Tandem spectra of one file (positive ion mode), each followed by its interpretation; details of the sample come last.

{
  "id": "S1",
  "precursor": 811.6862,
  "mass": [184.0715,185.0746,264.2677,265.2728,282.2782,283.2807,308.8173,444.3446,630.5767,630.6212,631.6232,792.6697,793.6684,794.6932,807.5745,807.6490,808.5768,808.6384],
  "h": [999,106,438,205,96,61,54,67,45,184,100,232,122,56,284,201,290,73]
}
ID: Mass differences fit H2O to 793.6684, C6H12O6 to 631.6232. Observed at 406 s.

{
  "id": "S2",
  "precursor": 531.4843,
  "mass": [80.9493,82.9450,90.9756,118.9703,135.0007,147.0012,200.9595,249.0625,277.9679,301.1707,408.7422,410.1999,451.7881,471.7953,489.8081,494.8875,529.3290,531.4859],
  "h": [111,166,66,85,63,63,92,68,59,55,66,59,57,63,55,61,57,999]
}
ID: Composition C32H64N2NaO2+; not identified further. Another ion of the same compound would help confirm this. Observed at 423 s.

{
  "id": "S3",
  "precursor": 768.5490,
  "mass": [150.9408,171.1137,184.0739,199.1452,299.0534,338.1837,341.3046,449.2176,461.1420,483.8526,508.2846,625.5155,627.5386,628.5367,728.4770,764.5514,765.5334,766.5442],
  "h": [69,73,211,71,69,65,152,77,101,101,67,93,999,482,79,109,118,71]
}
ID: Tentative composition C43H79NO8P+. Likely class: Glycerophospholipids. Observed at 395 s.
Peaks: 627.5386 = C41H71O4+ (loss of C2H8NO4P) | 341.3046 = C21H41O3+

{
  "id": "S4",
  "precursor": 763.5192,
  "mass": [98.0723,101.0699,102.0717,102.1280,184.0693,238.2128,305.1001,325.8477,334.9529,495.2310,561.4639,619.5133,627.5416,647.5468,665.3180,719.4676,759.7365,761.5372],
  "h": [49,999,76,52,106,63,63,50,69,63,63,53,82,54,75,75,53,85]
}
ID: Tentative composition C42H77NaO8P+. Another ion of the same compound would help confirm this. Some main peaks are unassigned, so the spectrum may be mixed. Observed at 380 s.

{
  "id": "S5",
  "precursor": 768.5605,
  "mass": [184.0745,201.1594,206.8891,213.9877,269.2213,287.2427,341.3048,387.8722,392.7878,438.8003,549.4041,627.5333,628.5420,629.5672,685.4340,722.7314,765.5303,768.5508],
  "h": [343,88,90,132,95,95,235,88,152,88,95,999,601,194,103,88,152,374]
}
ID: Tentative composition C43H79NO8P+. Likely class: Glycerophospholipids. Observed at 394 s.
Peaks: 768.5508 = precursor | 628.5420 = C37H75NO4P+ (loss of C6H4O4) | 627.5333 = C41H71O4+ (loss of C2H8NO4P) | 549.4041 = C33H58O4P+ | 341.3048 = C21H41O3+

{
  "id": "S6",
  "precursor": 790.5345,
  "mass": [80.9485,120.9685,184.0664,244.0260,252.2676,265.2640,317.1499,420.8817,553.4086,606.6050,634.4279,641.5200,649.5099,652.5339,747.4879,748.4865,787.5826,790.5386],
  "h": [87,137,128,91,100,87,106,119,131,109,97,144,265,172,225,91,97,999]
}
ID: Tentative composition C45H77NO8P+. A better scan would help confirm this. Observed at 401 s.

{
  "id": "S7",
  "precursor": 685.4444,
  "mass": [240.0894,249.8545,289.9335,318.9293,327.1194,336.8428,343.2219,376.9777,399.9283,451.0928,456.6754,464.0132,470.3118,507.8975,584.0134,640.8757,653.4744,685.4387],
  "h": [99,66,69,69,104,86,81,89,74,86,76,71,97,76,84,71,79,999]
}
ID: Reads as siloxane background ion. A better scan would help confirm this. Observed at 429 s.

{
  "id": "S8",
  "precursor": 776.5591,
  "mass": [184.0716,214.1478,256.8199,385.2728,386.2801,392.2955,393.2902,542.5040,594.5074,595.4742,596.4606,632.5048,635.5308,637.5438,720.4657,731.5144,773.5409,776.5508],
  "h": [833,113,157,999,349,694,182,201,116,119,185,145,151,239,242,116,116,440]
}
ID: Tentative composition C45H79NO7P+. Likely class: Glycerophospholipids. Observed at 404 s.
Peaks: 776.5508 = precursor | 184.0716 = C5H15NO4P+

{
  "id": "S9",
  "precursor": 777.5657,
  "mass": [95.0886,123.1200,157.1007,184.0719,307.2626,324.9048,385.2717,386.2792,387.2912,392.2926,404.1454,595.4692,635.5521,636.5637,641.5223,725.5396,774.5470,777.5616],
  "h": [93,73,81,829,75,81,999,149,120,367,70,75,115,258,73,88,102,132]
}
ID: Composition C45H79NO7P+; not identified further. Likely class: Glycerophospholipids. The selected precursor is its M+1 isotope peak. Observed at 407 s.

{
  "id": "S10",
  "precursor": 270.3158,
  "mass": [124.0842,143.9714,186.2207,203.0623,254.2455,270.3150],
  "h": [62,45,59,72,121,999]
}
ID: Composition C18H40N+; not identified further. Observed at 429 s.

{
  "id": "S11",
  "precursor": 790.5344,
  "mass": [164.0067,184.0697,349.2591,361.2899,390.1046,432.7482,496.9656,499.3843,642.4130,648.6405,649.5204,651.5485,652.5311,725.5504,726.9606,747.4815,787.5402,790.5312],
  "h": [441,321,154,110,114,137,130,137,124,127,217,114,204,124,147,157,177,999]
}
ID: Composition C45H77NO8P+; not identified further. A better scan would help confirm this. Observed at 398 s.

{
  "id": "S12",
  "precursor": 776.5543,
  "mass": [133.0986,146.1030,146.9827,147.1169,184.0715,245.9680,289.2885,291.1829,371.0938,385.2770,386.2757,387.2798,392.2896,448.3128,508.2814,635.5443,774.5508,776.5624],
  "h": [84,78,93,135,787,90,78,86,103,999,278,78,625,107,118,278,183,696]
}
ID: Tentative composition C45H79NO7P+. Likely class: Glycerophospholipids. Observed at 406 s.
Peaks: 776.5624 = precursor | 635.5443 = C43H71O3+ (loss of C2H8NO4P) | 508.2814 = C27H43NO6P+ | 392.2896 = C20H43NO4P+ | 289.2885 = C21H37+ | 184.0715 = C5H15NO4P+ | 147.1169 = C11H15+ | 146.9827 = C4H4O4P+

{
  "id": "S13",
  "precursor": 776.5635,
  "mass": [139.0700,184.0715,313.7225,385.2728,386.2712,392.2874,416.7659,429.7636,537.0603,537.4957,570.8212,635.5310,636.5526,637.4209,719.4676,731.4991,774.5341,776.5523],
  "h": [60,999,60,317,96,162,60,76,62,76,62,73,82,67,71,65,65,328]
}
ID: Tentative composition C45H79NO7P+. Likely class: Glycerophospholipids. A better scan would help confirm this. Observed at 399 s.
Peaks: 776.5523 = precursor | 731.4991 = C43H72O7P+ (loss of C2H7N) | 637.4209 = C36H62O7P+ (loss of C9H17N) | 184.0715 = C5H15NO4P+

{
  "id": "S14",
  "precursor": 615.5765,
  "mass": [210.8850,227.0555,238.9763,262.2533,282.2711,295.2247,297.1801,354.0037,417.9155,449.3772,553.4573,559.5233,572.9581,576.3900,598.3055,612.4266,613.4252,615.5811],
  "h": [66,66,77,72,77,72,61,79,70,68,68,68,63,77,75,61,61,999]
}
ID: Tentative composition C38H76N2NaO2+. Another ion of the same compound would help confirm this. Observed at 377 s.

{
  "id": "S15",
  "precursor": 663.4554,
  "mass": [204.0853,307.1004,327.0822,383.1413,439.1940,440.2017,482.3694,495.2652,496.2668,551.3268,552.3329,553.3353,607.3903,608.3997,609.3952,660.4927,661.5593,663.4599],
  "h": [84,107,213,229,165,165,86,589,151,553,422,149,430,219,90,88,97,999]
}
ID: Tentatively Tris(2,4-di-tert-butylphenyl)phosphate, CC(C)(C)c1ccc(OP(=O)(Oc2ccc(C(C)(C)C)cc2C(C)(C)C)Oc2ccc(C(C)(C)C)cc2C(C)(C)C)c(C(C)(C)C)c1 (C42H63O4P, [M+H]+). Likely class: Organic phosphoric acids and derivatives. Observed at 378 s.
Ranked candidates for C42H63O4P [M+H]+: Tris(2,4-di-tert-butylphenyl)phosphate, CC(C)(C)c1ccc(OP(=O)(Oc2ccc(C(C)(C)C)cc2C(C)(C)C)Oc2ccc(C(C)(C)C)cc2C(C)(C)C)c(C(C)(C)C)c1: 0.52 | tris(2,6-ditert-butylphenyl) phosphate, CC(C)(C)c1cccc(C(C)(C)C)c1OP(=O)(Oc1c(C(C)(C)C)cccc1C(C)(C)C)Oc1c(C(C)(C)C)cccc1C(C)(C)C: 0.05 | something else: 0.43
Peaks: 663.4599 = precursor | 607.3903 = C38H56O4P+ (loss of C4H8) | 551.3268 = C34H48O4P+ (loss of C8H16) | 495.2652 = C30H40O4P+ (loss of C12H24) | 383.1413 = C22H24O4P+

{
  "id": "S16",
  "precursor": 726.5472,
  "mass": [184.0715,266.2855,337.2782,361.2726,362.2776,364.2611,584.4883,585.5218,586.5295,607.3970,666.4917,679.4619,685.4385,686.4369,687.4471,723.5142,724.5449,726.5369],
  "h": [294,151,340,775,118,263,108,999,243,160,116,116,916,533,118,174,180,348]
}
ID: Tentative composition C41H77NO7P+. Likely class: Glycerophospholipids. Observed at 376 s.
Peaks: 726.5369 = precursor | 666.4917 = C38H69NO6P+ (loss of C3H8O) | 586.5295 = C35H73NO3P+ (loss of C6H4O4) | 585.5218 = C39H69O3+ (loss of C2H8NO4P) | 361.2726 = C23H37O3+ | 266.2855 = C18H36N+ | 184.0715 = C5H15NO4P+

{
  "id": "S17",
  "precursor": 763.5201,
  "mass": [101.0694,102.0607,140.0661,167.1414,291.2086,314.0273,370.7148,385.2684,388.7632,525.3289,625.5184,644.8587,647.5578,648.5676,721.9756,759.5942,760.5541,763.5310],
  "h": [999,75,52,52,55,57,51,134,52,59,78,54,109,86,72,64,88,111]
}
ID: Tentative composition C42H77NaO8P+. Another ion of the same compound would help confirm this. Some main peaks are unassigned, so the spectrum may be mixed. Observed at 379 s.

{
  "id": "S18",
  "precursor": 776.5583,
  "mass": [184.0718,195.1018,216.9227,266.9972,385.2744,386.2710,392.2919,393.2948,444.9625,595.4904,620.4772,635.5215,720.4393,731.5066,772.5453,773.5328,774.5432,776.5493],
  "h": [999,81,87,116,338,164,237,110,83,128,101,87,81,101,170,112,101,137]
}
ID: Tentative composition C45H79NO7P+. Likely class: Glycerophospholipids. Observed at 398 s.
Peaks: 731.5066 = C43H72O7P+ (loss of C2H7N) | 620.4772 = C37H67NO4P+ (loss of C8H12O3) | 195.1018 = C11H15O3+ | 184.0718 = C5H15NO4P+

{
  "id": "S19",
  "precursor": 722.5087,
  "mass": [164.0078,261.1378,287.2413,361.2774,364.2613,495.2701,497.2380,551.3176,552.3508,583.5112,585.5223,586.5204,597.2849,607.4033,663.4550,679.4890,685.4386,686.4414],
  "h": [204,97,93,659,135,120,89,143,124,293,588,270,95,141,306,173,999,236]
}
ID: Tentative composition C39H74NNaO7P+. This spectrum alone may not be enough to confirm it. Observed at 377 s.
Peaks: 607.4033 = C33H61NaO6P+ (loss of C6H13NO) | 585.5223 = C37H70NaO3+ (loss of C2H4NO4P) | 583.5112 = C37H68NaO3+ (loss of C2H6NO4P) | 164.0078 = C2H8NNaO4P+

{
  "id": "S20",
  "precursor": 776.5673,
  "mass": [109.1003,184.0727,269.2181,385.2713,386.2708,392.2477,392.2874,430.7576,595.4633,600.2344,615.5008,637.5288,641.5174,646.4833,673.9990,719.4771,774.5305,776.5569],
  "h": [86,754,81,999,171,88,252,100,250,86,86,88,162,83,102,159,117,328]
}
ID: Tentative composition C45H79NO7P+. Likely class: Glycerophospholipids. A better scan would help confirm this. Observed at 404 s.
Peaks: 776.5569 = precursor | 637.5288 = C39H74O4P+ (loss of C6H5NO3) | 184.0727 = C5H15NO4P+ | 109.1003 = C8H13+

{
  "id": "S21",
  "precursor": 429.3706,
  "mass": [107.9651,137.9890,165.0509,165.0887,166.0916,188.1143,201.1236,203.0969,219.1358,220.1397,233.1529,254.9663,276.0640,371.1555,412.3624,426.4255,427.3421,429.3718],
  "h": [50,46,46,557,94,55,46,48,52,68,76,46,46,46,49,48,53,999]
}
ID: Composition C29H49O2+; not identified further. A better scan would help confirm this. Observed at 397 s.

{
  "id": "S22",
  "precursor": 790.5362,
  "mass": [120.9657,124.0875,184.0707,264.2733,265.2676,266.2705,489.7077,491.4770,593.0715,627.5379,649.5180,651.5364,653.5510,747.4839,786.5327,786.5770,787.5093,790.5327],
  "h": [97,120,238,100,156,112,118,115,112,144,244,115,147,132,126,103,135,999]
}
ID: Composition C45H77NO8P+; not identified further. A better scan would help confirm this. Observed at 402 s.

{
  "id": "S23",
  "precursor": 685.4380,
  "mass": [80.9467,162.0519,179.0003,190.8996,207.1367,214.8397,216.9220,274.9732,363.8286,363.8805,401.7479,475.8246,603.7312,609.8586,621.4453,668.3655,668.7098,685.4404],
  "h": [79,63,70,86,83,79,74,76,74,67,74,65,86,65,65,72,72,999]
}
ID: Reads as siloxane background ion. A better scan would help confirm this. Observed at 422 s.

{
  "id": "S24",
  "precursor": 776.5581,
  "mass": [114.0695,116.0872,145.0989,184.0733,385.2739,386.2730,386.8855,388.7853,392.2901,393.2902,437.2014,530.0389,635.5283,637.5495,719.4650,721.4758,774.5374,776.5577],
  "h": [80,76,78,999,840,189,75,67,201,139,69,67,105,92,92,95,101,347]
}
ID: Tentative composition C45H79NO7P+. Likely class: Glycerophospholipids. Observed at 405 s.
Peaks: 776.5577 = precursor | 392.2901 = C20H43NO4P+ | 184.0733 = C5H15NO4P+

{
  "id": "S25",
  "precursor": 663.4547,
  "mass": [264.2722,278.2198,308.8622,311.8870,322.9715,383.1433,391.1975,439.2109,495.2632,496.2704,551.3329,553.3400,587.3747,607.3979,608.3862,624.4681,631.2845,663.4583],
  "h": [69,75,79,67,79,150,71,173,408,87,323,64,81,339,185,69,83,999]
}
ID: C42H64O4P+; most likely C42H63O4P as [M+H]+. No structure assigned. Observed at 377 s.

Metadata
Sample origin: Homo sapiens
Instrument: maXis
Preparation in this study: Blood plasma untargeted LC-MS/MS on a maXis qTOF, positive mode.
Material: blood plasma
Time: 005 min after dosing
Clinical group: after antibiotics
Treatment: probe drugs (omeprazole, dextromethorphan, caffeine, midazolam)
Method: LC-MS/MS positive mode maXis
Title: INN - Drug Metabolism Blood
